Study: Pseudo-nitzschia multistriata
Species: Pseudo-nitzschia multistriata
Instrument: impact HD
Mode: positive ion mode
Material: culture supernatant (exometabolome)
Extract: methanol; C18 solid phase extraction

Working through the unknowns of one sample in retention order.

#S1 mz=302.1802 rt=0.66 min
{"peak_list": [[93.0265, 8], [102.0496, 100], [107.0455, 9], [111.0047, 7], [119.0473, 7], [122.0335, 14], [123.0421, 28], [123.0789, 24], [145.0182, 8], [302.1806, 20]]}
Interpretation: Unassigned.

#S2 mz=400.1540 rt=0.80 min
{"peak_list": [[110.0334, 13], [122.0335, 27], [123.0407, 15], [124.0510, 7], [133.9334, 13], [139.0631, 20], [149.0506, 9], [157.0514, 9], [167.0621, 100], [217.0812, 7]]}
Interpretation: Fragments with one fitting formula: 124.0510 C5H6N3O+.

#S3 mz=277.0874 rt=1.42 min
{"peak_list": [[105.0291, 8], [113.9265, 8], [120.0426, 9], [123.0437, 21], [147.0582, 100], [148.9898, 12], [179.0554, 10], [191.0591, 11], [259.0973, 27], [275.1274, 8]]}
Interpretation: Fragments with one fitting formula: 123.0437 C7H7O2+.
